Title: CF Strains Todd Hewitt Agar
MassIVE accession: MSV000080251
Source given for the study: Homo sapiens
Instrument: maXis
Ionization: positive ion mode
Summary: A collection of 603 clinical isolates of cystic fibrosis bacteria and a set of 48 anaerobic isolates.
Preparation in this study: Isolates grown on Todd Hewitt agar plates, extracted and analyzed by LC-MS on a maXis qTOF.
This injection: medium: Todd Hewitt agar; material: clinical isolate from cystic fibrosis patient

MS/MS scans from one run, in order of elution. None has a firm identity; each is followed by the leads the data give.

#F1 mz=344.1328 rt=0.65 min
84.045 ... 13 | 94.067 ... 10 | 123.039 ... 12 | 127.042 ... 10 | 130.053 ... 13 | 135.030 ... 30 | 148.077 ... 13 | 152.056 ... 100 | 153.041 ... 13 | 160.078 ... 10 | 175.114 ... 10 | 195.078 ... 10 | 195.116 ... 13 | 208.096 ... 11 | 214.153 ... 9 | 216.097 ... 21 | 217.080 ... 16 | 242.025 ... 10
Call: Small ions: 84.045 C4H6NO+. Formula: undetermined. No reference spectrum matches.

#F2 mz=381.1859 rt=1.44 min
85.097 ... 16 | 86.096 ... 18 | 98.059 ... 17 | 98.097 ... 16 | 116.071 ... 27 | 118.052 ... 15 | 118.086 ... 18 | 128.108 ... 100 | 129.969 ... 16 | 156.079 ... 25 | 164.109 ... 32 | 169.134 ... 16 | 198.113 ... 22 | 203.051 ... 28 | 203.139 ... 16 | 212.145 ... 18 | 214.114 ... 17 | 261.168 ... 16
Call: Small ions: 169.134 C9H17N2O+, 128.108 C7H14NO+, 118.086 C5H12NO2+, 116.071 C5H10NO2+, 98.097 C6H12N+, 86.096 C5H12N+. Commonly read as 86.096 (leucine or isoleucine immonium), though other structures fit. Formula: undetermined. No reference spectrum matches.

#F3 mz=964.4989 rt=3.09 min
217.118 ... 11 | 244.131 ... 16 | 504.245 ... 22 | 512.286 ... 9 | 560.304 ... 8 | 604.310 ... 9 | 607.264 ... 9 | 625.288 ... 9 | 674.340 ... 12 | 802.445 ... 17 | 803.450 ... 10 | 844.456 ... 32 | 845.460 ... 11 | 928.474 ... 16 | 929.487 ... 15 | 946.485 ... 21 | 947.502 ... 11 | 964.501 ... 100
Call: Mass differences fit H2O to 946.485, 2 H2O to 928.474, C6H10O5 to 802.445. Formula: undetermined. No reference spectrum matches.

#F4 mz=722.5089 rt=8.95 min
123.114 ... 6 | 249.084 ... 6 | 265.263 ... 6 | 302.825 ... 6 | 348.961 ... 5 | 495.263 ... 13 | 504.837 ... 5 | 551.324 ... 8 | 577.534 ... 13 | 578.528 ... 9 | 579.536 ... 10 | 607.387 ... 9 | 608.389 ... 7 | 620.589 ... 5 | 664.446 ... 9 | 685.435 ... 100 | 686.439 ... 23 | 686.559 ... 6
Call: Ion formula probably C39H74NNaO7P+. Another ion of the same compound would help confirm this. Much of the strong signal is not assigned to this ion.

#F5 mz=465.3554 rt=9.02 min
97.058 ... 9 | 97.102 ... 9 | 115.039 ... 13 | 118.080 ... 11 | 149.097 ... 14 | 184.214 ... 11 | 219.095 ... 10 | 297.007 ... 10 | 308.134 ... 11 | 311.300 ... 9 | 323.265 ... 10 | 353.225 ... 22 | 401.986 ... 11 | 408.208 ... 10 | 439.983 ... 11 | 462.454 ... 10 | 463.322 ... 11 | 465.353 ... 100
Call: Small ions: 115.039 C5H7O3+, 97.102 C7H13+. Formula: undetermined. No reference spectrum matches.

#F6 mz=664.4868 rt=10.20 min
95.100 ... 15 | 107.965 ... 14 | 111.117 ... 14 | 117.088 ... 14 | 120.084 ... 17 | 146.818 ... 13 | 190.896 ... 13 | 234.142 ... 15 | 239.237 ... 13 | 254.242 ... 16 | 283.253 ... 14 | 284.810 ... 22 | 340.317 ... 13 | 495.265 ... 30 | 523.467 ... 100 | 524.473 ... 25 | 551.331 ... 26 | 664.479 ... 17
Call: Ion formula C35H71NO8P+; adduct and structure open. A better scan would help confirm this.
